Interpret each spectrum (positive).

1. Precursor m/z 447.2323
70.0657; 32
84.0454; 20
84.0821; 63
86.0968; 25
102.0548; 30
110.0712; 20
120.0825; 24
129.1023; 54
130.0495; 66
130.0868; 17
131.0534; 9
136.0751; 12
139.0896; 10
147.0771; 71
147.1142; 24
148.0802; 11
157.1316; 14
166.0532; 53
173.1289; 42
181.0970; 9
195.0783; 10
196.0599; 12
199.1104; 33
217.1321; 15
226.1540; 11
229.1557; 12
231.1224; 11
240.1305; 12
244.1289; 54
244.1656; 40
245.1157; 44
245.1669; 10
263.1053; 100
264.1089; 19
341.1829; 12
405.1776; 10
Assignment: Low-mass fragments fit 147.0771 C5H11N2O3+, 130.0868 C6H12NO2+, 110.0712 C5H8N3+, 102.0548 C4H8NO2+, 86.0968 C5H12N+, 84.0454 C4H6NO+, 70.0657 C4H8N+. Formula candidates: C19H32N6NaO5+, score 0.27. Retention 136 s.

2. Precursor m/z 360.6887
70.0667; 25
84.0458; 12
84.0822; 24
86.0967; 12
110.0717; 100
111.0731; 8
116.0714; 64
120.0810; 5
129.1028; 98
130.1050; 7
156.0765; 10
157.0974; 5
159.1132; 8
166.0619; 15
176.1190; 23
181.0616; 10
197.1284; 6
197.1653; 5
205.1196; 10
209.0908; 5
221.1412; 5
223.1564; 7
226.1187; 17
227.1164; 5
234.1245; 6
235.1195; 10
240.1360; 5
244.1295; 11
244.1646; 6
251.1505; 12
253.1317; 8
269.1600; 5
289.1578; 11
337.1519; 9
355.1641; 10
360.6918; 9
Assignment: Low-mass fragments fit 129.1028 C6H13N2O+, 120.0810 C8H10N+, 116.0714 C5H10NO2+, 110.0717 C5H8N3+, 86.0967 C5H12N+. Retention 137 s.

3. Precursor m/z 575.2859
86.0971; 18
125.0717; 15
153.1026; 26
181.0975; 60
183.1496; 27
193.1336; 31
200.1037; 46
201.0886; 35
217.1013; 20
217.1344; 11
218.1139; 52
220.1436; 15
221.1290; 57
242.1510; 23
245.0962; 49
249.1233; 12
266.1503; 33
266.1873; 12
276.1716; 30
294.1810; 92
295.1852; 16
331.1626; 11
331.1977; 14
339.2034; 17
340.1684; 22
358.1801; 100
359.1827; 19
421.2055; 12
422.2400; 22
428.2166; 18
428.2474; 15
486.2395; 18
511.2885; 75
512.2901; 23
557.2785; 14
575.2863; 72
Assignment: Ion C27H39N6O8+, likely [M+H]+ of C27H38N6O8; structure open. Likely class: Polypeptides. A better scan would help confirm this. Retention 139 s.
Possible structures for C27H38N6O8 [M+H]+ (probability): NC(=O)CCC(NC(=O)C1CCCN1C(=O)C1CCCN1C(=O)C(N)Cc1ccccc1)C(=O)NC(CO)C(=O)O (40%); none of these (60%)
Fragment ions: 86.0971 C5H12N+; 125.0717 C6H9N2O+; 153.1026 C8H13N2O+; 181.0975 C9H13N2O2+; 183.1496 C10H19N2O+; 200.1037 C8H14N3O3+; 217.1013 C17H13+; 217.1344 C13H17N2O+; 218.1139 C8H16N3O4+; 221.1290 C12H17N2O2+; 242.1510 C11H20N3O3+; 249.1233 C11H15N5O2+•; 266.1503 C13H20N3O3+; 266.1873 C14H24N3O2+; 276.1716 C15H22N3O2+; 331.1626 C13H23N4O6+; 331.1977 C14H27N4O5+; 358.1801 C21H26O5+•; 421.2055 C15H29N6O8+; 428.2166 C18H30N5O7+; 428.2474 C26H30N5O+; 575.2863 C27H39N6O8+ (precursor)

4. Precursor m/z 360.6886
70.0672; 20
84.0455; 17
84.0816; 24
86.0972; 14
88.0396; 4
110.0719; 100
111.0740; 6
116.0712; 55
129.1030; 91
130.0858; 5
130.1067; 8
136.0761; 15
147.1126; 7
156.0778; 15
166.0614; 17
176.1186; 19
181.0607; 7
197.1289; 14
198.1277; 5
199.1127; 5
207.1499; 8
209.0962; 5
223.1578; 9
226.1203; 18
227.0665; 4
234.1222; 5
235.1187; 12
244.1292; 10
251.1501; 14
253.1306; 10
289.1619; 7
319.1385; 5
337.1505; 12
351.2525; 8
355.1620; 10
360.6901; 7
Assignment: Low-mass fragments fit 129.1030 C6H13N2O+, 116.0712 C5H10NO2+, 110.0719 C5H8N3+, 86.0972 C5H12N+, 84.0816 C5H10N+, 84.0455 C4H6NO+. Retention 140 s.

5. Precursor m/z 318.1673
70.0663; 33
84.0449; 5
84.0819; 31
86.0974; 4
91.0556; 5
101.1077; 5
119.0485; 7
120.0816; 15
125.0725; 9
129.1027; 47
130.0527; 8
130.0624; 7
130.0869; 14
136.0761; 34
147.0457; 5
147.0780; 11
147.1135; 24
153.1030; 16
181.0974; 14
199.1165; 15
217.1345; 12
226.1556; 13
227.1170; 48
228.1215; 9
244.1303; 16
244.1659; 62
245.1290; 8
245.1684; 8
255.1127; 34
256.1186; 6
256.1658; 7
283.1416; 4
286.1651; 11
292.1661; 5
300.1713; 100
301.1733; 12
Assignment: Ion C13H24N3O6+, likely [M+H]+ of C13H23N3O6; structure open. A better scan would help confirm this. Retention 142 s.
Fragment ions: 70.0663 C4H8N+; 84.0449 C4H6NO+; 84.0819 C5H10N+; 86.0974 C5H12N+; 91.0556 C7H7+; 101.1077 C5H13N2+; 120.0816 C8H10N+; 125.0725 C6H9N2O+; 129.1027 C6H13N2O+; 130.0624 C4H8N3O2+; 130.0869 C6H12NO2+; 136.0761 C8H10NO+; 147.0457 C9H7O2+; 147.0780 C5H11N2O3+; 147.1135 C6H15N2O2+; 153.1030 C8H13N2O+; 181.0974 C9H13N2O2+; 226.1556 C11H20N3O2+; 227.1170 C11H17NO4+•; 244.1303 C10H18N3O4+; 244.1659 C11H22N3O3+; 256.1658 C12H22N3O3+

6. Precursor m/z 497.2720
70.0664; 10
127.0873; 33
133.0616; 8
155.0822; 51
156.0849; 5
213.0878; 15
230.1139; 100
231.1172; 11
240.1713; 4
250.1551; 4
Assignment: [M+H]+ of C22H36N6O7; a weak lead is CCC(C)C(NC(=O)C1CCCN1C(=O)CN)C(=O)N1CCCC1C(=O)NC(CC(N)=O)C(=O)O or something close to it. Likely class: Polypeptides. Retention 146 s.
Possible structures for C22H36N6O7 [M+H]+ (probability): CCC(C)C(NC(=O)C1CCCN1C(=O)CN)C(=O)N1CCCC1C(=O)NC(CC(N)=O)C(=O)O (30%); CC(C)CC(NC(=O)C1CCCN1C(=O)CN)C(=O)N1CCCC1C(=O)NC(CC(N)=O)C(=O)O (in silico) (10%); none of these (60%)
Fragment ions: 70.0664 C4H8N+; 127.0873 C6H11N2O+; 133.0616 C4H9N2O3+; 155.0822 C7H11N2O2+; 213.0878 C9H13N2O4+; 230.1139 C9H16N3O4+; 240.1713 C12H22N3O2+

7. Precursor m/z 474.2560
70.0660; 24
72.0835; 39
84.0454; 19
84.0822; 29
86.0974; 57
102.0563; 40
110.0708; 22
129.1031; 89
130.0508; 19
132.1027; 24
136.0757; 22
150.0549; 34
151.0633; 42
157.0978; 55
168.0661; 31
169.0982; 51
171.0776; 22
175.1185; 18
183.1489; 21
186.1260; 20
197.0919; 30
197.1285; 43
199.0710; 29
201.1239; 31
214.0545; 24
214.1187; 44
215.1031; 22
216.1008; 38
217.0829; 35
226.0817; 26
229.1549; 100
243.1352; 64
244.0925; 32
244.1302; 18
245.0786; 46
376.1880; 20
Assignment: Tentative composition C20H36N5O8+. Retention 147 s.
Fragment ions: 70.0660 C4H8N+; 84.0454 C4H6NO+; 86.0974 C5H12N+; 102.0563 C4H8NO2+; 129.1031 C6H13N2O+; 130.0508 C5H8NO3+; 132.1027 C6H14NO2+; 136.0757 C8H10NO+; 150.0549 C8H8NO2+; 151.0633 C8H9NO2+•; 157.0978 C7H13N2O2+; 168.0661 C8H10NO3+; 169.0982 C8H13N2O2+; 171.0776 C7H11N2O3+; 197.0919 C7H11N5O2+•; 197.1285 C10H17N2O2+; 199.0710 C6H9N5O3+•; 201.1239 C9H17N2O3+; 214.1187 C9H16N3O3+; 215.1031 C9H15N2O4+; 217.0829 C8H13N2O5+; 229.1549 C11H21N2O3+; 243.1352 C11H19N2O4+; 244.1302 C10H18N3O4+; 245.0786 C9H13N2O6+; 376.1880 C19H26N3O5+

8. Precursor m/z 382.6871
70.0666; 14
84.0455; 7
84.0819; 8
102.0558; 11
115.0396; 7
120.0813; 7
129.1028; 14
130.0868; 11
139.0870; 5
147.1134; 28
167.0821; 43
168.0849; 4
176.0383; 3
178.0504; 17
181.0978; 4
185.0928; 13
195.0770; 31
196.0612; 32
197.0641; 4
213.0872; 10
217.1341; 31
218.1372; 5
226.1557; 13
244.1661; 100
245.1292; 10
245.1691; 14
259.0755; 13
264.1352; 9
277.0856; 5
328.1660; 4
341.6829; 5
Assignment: Low-mass fragments fit 147.1134 C6H15N2O2+, 130.0868 C6H12NO2+, 129.1028 C6H13N2O+, 120.0813 C8H10N+, 115.0396 C5H7O3+, 102.0558 C4H8NO2+, 84.0819 C5H10N+, 84.0455 C4H6NO+. Retention 148 s.

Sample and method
Species: Escherichia coli
Mass spectrometer: impact HD
Preparation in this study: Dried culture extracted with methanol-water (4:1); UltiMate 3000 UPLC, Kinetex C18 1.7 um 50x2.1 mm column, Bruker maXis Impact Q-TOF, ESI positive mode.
Run details: genotype: carries pCap05 vector with Akkermansia BGC; strain: BL21; extract: methanol-water (4:1)
Data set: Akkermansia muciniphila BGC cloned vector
Keywords: Gut microbiome, Akkermansia muciniphila
